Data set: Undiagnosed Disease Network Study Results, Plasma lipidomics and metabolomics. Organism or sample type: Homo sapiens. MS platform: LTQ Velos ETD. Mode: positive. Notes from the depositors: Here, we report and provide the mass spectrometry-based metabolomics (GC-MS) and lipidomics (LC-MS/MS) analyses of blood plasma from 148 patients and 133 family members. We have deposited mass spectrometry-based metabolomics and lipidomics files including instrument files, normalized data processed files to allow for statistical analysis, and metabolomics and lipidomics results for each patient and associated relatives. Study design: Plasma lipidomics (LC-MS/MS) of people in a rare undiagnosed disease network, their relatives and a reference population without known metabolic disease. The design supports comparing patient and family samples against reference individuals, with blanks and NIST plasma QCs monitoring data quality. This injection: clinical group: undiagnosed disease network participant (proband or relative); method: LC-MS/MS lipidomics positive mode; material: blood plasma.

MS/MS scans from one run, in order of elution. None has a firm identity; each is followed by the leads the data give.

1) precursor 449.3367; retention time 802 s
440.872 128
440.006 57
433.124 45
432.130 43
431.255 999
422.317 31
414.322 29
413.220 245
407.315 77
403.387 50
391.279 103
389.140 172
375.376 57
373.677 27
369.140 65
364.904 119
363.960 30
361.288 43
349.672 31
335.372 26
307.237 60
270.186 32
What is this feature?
Best ion formula, uncertain: C26H45N2O4+. This scan alone may not settle the call. Some main peaks are unassigned, so the spectrum may be mixed.

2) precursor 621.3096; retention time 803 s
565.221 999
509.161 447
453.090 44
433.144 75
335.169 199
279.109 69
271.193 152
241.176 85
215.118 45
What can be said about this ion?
The ion is C33H51O7P2+. This scan alone may not settle the call. Some main peaks are unassigned, so the spectrum may be mixed.

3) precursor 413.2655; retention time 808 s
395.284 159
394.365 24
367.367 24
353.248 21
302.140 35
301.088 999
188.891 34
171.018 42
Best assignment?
Best ion formula, uncertain: C24H38NaO4+. This ion alone may not settle the call. Some main peaks are unassigned, so the spectrum may be mixed.

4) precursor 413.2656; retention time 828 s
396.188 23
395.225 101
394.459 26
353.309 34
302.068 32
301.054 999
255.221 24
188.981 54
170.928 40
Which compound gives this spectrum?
The ion is C24H38NaO4+. This ion alone may not settle the call. Some main peaks are unassigned, so the spectrum may be mixed.

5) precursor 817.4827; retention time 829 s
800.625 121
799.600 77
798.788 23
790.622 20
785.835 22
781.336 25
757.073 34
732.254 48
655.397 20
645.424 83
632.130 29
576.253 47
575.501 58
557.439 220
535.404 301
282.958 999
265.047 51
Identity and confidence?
Best ion formula, uncertain: C40H75NaO13P+. This scan alone may not settle the call.

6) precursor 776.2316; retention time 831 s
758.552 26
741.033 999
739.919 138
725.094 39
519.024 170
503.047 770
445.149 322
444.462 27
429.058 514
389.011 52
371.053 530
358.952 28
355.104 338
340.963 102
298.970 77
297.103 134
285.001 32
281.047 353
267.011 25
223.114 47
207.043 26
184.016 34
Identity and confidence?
Reads as siloxane background ion. This scan alone may not settle the call. Estimated probability 0.93.

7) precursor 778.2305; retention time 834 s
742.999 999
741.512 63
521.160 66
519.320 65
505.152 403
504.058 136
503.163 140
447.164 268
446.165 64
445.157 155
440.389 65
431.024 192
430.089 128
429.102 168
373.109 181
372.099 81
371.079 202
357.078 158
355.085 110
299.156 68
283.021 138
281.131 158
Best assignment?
Reads as siloxane background ion. This scan alone may not settle the call. Estimated probability 0.93.

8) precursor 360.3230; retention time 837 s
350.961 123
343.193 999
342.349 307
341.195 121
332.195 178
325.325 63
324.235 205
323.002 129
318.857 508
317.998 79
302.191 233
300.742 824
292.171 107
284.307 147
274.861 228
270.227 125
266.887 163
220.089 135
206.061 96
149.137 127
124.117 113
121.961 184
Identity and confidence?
Best ion formula, uncertain: C22H43NNaO+. This ion alone may not settle the call.

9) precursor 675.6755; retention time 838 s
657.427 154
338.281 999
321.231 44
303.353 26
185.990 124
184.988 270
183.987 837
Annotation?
The ion is C44H87N2O2+. This scan alone may not settle the call. Some main peaks are unassigned, so the spectrum may be mixed.

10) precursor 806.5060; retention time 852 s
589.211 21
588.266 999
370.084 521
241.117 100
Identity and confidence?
Best ion formula, uncertain: C48H69N3NaO6+. This scan alone may not settle the call. Some main peaks are unassigned, so the spectrum may be mixed.

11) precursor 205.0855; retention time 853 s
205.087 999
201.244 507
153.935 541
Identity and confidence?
Best ion formula, uncertain: C12H13O3+. This scan alone may not settle the call.

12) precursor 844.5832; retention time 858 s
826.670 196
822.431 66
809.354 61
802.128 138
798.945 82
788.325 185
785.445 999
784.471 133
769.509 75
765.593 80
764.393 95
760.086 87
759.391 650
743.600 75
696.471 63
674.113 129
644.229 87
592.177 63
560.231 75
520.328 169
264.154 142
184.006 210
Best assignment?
Best ion formula, uncertain: C49H83NO8P+. Some main peaks are unassigned, so the spectrum may be mixed.

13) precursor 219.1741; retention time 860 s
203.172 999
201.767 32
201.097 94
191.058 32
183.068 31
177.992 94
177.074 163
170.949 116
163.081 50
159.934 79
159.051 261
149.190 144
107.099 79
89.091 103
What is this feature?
Best ion formula, uncertain: C15H23O+. This scan alone may not settle the call. Some main peaks are unassigned, so the spectrum may be mixed.

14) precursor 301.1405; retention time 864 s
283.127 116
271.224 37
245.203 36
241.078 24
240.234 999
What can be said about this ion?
The ion is C16H22NaO4+. This ion alone may not settle the call. Some main peaks are unassigned, so the spectrum may be mixed.

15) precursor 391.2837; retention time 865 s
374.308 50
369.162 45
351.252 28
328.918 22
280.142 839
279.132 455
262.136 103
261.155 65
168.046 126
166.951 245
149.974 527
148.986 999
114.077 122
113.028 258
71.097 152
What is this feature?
Best ion formula, uncertain: C24H39O4+. This scan alone may not settle the call. Some main peaks are unassigned, so the spectrum may be mixed.

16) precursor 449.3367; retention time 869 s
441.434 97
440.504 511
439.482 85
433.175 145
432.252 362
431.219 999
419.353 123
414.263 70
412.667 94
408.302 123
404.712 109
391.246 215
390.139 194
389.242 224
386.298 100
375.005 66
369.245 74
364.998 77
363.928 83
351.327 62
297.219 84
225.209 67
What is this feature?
The ion is C26H45N2O4+. This scan alone may not settle the call. Some main peaks are unassigned, so the spectrum may be mixed.

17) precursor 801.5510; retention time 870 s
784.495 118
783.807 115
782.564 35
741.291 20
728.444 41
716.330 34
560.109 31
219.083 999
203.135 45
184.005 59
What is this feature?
Best ion formula, uncertain: C48H73N4O6+. This scan alone may not settle the call.

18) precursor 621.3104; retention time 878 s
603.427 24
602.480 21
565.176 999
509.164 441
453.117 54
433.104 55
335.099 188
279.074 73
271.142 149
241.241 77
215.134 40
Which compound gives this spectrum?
The ion is C33H51O7P2+. This scan alone may not settle the call. Some main peaks are unassigned, so the spectrum may be mixed.

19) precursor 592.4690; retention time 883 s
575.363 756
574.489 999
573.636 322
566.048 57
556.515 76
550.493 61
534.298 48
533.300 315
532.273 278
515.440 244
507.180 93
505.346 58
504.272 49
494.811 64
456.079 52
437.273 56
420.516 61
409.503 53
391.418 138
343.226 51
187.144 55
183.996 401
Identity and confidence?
The ion is C32H67NO6P+. This scan alone may not settle the call. Some main peaks are unassigned, so the spectrum may be mixed.

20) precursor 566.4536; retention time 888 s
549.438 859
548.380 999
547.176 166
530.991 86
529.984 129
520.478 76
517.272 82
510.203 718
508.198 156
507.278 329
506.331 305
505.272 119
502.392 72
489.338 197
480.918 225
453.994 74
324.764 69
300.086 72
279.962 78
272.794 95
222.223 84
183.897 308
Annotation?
The ion is C30H65NO6P+. This scan alone may not settle the call. Some main peaks are unassigned, so the spectrum may be mixed.

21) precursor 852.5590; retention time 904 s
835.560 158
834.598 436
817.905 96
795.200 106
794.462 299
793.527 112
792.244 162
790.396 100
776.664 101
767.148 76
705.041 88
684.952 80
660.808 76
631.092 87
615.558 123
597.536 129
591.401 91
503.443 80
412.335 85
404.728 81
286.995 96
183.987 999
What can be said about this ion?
Best ion formula, uncertain: C43H83NO13P+. This ion alone may not settle the call. Estimated probability 0.75.
Annotated peaks: 835.560: C43H82NO12P+•; 615.558: C37H75O6+; 597.536: C37H74O3P+; 591.401: C31H60O8P+; 286.995: C10H8O8P+

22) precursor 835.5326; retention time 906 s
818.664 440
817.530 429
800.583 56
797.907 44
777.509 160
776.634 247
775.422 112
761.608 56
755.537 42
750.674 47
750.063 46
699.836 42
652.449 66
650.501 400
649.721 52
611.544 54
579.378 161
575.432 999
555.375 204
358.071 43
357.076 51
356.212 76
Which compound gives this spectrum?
Best ion formula, uncertain: C43H80O13P+. This scan alone may not settle the call.
